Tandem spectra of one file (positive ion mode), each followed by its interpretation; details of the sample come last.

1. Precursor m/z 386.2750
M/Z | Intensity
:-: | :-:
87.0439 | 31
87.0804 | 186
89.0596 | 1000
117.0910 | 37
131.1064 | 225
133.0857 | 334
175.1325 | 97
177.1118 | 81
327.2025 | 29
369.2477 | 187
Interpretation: Mass differences fit NH3 to 369.2477. Fragments: 369.2477 C17H37O8+, 133.0857 C6H13O3+, 131.1064 C7H15O2+, 89.0596 C4H9O2+. Tentatively CCCOCCOCCOCCOCCOCCOCCOCCO (C17H36O8, [M+NH4]+). Observed at 3.3 min.
Ranked candidates for C17H36O8 [M+NH4]+: CCCOCCOCCOCCOCCOCCOCCOCCO, p=0.63; CC(C)OCCOCCOCCOCCOCCOCCOCCO, p=0.06; not listed, p=0.31

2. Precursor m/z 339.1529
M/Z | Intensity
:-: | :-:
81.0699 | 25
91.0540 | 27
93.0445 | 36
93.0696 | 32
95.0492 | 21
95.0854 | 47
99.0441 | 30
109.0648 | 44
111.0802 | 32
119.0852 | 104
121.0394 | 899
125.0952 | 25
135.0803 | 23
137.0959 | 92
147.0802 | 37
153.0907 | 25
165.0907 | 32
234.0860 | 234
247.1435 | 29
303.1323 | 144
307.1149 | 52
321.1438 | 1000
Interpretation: Mass differences fit 2 H2O to 303.1323. Main product ions: 321.1438 C16H21N2O5+, 121.0394 C6H5N2O+. Tentative composition C16H23N2O6+. Observed at 2.7 min.

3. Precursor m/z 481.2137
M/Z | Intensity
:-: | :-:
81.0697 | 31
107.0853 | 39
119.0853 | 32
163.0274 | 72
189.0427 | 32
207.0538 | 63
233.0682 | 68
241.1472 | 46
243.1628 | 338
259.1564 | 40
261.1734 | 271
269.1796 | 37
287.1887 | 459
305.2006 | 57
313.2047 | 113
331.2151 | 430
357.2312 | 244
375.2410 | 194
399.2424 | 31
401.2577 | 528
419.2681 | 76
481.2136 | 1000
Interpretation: Mass differences fit SO3 to 401.2577. Low-mass fragments fit 119.0853 C9H11+, 107.0853 C8H11+, 81.0697 C6H9+. Observed at 5.5 min.

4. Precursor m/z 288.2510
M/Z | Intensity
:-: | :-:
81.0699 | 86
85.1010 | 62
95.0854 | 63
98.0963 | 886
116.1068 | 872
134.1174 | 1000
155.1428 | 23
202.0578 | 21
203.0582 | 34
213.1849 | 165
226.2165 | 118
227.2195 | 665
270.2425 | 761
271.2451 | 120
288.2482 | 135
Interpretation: Fragments: 270.2425 C16H32NO2+, 134.1174 C6H16NO2+, 116.1068 C6H14NO+, 98.0963 C6H12N+. Tentatively N,N-bis(2-hydroxypropyl)decanamide, CCCCCCCCCC(=O)N(CC(C)O)CC(C)O (C16H33NO3, [M+H]+). Class: Fatty Acyls. Observed at 5.0 min.
Ranked candidates for C16H33NO3 [M+H]+: N,N-bis(2-hydroxypropyl)decanamide, CCCCCCCCCC(=O)N(CC(C)O)CC(C)O, p=0.53; not listed, p=0.47

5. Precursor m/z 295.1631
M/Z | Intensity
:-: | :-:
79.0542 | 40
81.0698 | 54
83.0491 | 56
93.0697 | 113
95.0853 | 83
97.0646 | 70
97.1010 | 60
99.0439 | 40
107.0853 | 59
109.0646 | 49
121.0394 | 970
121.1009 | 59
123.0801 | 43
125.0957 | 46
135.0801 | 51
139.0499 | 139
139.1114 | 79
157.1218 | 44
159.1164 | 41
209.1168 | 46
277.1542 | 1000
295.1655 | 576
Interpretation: Peaks explained: 277.1542 C15H21N2O3+, 139.0499 C6H7N2O2+, 121.0394 C6H5N2O+. Likely formula C15H22N2O4 ([M+H]+, ion C15H23N2O4+). Observed at 3.2 min.

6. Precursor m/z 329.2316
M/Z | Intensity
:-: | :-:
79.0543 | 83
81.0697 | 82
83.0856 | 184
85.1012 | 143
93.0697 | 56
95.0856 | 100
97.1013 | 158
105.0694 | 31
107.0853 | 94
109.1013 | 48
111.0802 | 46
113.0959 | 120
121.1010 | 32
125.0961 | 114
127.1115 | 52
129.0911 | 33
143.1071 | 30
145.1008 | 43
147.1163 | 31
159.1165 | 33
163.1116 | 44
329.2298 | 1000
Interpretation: The ion is C18H33O5+. A better scan would help confirm this. Observed at 5.1 min.

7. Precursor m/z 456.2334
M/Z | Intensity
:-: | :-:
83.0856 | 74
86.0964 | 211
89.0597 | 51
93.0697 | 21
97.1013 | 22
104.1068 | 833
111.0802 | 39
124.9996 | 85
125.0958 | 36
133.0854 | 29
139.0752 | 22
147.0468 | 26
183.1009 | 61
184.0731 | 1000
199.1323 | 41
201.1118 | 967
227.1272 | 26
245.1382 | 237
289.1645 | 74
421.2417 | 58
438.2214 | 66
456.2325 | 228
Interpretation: A weak lead: LPC 11:1;O2, C19H38NO9P, [M+H]+. Observed at 3.4 min.

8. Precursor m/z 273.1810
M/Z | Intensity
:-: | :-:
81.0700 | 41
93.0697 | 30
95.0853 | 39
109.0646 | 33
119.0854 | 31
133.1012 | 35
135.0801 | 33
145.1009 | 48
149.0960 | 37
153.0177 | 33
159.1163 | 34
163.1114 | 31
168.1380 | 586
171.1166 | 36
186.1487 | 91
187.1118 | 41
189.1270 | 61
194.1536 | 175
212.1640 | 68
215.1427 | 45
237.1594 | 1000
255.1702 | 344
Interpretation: Mass differences fit H2O to 255.1702, 2 H2O to 237.1594. Likely formula C13H24N2O4 ([M+H]+, ion C13H25N2O4+). A better scan would help confirm this. Observed at 3.3 min.

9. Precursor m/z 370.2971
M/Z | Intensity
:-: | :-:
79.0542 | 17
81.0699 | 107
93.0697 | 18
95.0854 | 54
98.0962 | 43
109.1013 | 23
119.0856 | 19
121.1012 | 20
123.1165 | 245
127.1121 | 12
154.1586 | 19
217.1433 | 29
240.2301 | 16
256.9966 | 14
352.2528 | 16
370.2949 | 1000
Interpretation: Low-mass fragments fit 123.1165 C9H15+, 109.1013 C8H13+, 98.0962 C6H12N+, 95.0854 C7H11+, 81.0699 C6H9+. Observed at 4.7 min.

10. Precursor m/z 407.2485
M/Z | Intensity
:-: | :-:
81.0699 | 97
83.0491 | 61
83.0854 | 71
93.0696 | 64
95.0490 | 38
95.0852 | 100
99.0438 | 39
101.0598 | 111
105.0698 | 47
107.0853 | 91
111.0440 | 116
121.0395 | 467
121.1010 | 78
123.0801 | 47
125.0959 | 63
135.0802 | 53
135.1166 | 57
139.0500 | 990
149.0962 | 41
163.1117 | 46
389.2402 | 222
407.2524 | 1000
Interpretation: Low-mass fragments fit 139.0500 C6H7N2O2+, 111.0440 C6H7O2+, 101.0598 C5H9O2+, 95.0852 C7H11+, 81.0699 C6H9+. Observed at 4.8 min.

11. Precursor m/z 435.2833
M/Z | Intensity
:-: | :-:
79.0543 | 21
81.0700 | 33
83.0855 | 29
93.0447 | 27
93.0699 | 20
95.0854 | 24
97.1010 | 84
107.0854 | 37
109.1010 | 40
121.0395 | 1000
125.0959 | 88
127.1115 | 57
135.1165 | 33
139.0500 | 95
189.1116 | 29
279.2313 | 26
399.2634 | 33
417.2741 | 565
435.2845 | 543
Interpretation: Tentative formulas, best first: C24H39N2O5+ 0.85. If C24H39N2O5+: fragment formulas: 417.2741 C24H37N2O4+, 121.0395 C6H5N2O+. Observed at 5.2 min.

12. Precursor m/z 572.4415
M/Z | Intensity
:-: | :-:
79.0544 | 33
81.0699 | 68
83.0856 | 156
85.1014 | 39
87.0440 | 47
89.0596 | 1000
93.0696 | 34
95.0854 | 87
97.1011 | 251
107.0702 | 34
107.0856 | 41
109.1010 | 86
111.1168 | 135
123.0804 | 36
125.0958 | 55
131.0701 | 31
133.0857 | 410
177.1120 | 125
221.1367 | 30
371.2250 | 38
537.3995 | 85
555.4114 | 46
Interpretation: Low-mass fragments fit 133.0857 C6H13O3+, 111.1168 C8H15+, 97.1011 C7H13+, 89.0596 C4H9O2+, 83.0856 C6H11+. Often a marker: 133.0857 (polyethylene glycol unit), 89.0596 (polyethylene glycol unit); isomers are possible. Observed at 4.8 min.

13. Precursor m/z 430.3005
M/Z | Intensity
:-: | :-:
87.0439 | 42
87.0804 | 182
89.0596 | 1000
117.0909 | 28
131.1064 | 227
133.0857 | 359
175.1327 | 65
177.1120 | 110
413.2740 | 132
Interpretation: Mass differences fit NH3 to 413.2740. Assigned ions: 133.0857 C6H13O3+, 131.1064 C7H15O2+, 89.0596 C4H9O2+, 87.0804 C5H11O+. Tentatively CCCOCCOCCOCCOCCOCCOCCOCCOCCO (C19H40O9, [M+NH4]+). Observed at 3.4 min.
Ranked candidates for C19H40O9 [M+NH4]+: CCCOCCOCCOCCOCCOCCOCCOCCOCCO, p=0.55; CC(C)OCCOCCOCCOCCOCCOCCOCCOCCO, p=0.07; not listed, p=0.38

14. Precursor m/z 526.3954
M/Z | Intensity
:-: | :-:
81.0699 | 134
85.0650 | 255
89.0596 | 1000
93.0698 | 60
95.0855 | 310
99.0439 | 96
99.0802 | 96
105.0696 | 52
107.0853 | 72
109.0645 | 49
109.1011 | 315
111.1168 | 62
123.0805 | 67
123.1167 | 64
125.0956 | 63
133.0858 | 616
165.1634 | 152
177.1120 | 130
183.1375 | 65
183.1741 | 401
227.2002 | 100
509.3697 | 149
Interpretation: Mass differences fit NH3 to 509.3697. Tentative composition C26H56NO9+. This spectrum alone may not be enough to confirm it. Observed at 5.0 min.
Ranked candidates for C26H52O9 [M+NH4]+: CCCCCCCCCCCC(=O)OCCOCCOCCOCCOCCOCCOCCO, p=0.35; not listed, p=0.65

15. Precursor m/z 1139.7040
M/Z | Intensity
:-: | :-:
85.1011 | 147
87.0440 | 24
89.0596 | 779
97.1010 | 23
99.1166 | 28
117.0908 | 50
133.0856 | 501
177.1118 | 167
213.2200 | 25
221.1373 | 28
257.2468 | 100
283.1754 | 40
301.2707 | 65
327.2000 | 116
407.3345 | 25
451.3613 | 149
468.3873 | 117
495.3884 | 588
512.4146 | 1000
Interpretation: Low-mass fragments fit 133.0856 C6H13O3+, 117.0908 C6H13O2+, 89.0596 C4H9O2+, 85.1011 C6H13+. Often a marker: 133.0856 (polyethylene glycol unit), 89.0596 (polyethylene glycol unit); isomers are possible. Observed at 5.7 min.

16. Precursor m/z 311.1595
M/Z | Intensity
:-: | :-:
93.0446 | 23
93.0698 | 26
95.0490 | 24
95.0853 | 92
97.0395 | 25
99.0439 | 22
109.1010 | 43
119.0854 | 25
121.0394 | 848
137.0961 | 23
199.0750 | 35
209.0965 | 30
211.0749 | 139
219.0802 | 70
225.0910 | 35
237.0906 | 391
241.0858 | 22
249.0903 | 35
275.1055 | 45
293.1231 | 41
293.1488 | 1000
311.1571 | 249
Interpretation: Mass differences fit H2O to 293.1488. Tentative composition C15H23N2O5+. This spectrum alone may not be enough to confirm it. Observed at 3.1 min.

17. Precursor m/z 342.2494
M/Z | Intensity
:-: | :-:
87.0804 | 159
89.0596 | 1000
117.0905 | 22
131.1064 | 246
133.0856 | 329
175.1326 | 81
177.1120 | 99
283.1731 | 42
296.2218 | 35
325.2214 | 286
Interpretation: Tentatively CCCOCCOCCOCCOCCOCCOCCO (C15H32O7, [M+NH4]+). Class: Organooxygen compounds. Observed at 3.2 min.
Ranked candidates for C15H32O7 [M+NH4]+: CCCOCCOCCOCCOCCOCCOCCO, p=0.64; not listed, p=0.36

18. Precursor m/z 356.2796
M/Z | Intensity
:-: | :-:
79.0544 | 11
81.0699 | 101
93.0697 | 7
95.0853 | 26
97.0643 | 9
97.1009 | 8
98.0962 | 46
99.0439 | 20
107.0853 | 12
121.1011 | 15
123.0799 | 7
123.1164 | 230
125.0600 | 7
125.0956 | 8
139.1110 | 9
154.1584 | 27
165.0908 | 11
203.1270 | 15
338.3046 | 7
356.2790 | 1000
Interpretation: Peaks explained: 123.1164 C9H15+, 98.0962 C6H12N+, 81.0699 C6H9+. [M+H]+ of C20H37NO4; a weak lead is CN1C(C)(C)CC(OC(=O)CCCCCCCCC(=O)O)CC1(C)C or something close to it. Class: Fatty Acyls. Observed at 4.2 min.
Ranked candidates for C20H37NO4 [M+H]+: CN1C(C)(C)CC(OC(=O)CCCCCCCCC(=O)O)CC1(C)C, p=0.23; CN1CCC(OC(=O)CCCCCCCCC(=O)O)C(C)(C)C1(C)C, p=0.09; CN1C(C)(C)CCC(OC(=O)CCCCCCCCC(=O)O)C1(C)C, p=0.04; not listed, p=0.64

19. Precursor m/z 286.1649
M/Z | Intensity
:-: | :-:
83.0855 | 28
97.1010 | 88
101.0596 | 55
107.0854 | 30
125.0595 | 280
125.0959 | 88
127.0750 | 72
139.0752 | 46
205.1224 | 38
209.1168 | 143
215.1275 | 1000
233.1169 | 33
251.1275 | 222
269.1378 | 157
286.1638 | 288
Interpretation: Mass differences fit NH3 to 269.1378, H2O + NH3 to 251.1275. Likely formula C14H20O5 ([M+NH4]+, ion C14H24NO5+). A better scan would help confirm this. Observed at 3.2 min.

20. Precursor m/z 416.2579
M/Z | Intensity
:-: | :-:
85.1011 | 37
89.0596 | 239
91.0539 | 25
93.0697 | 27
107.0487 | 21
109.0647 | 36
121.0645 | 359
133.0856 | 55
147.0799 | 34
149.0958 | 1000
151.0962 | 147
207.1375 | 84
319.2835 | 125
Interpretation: Low-mass fragments fit 151.0962 C6H15O4+, 149.0958 C10H13O+, 133.0856 C6H13O3+, 121.0645 C8H9O+, 89.0596 C4H9O2+. Often a marker: 89.0596 (polyethylene glycol unit); isomers are possible. Observed at 5.6 min.

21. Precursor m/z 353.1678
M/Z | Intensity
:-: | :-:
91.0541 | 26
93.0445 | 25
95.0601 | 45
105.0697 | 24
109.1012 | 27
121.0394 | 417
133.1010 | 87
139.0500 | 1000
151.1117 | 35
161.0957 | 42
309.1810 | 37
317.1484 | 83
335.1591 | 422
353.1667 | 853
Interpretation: Low-mass fragments fit 139.0500 C6H7N2O2+, 133.1010 C10H13+. Observed at 2.9 min.

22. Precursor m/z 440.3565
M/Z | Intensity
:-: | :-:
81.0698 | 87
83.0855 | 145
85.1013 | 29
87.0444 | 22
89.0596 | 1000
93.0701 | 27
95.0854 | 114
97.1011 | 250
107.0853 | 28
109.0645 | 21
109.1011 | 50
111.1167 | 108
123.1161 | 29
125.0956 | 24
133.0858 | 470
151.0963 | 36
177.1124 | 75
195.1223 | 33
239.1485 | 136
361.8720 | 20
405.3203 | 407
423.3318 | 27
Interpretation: Mass differences fit H2O + NH3 to 405.3203. Peaks explained: 405.3203 C22H45O6+, 239.1485 C10H23O6+, 133.0858 C6H13O3+, 97.1011 C7H13+, 89.0596 C4H9O2+, 83.0855 C6H11+. Likely formula C22H46O7 ([M+NH4]+, ion C22H50NO7+). Observed at 4.7 min.
Ranked candidates for C22H46O7 [M+NH4]+: CCCCCCCCCCC(O)COCCOCCOCCOCCOCCO, p=0.30; OCCCCCCCCCCCCOCCOCCOCCOCCOCCO, p=0.09; not listed, p=0.61

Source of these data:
Study organism: Homo sapiens
Mass spectrometer: Q Exactive
Material: surface swab
Extract: ethanol
Setting: house
Dataset: Homechem LCMS data
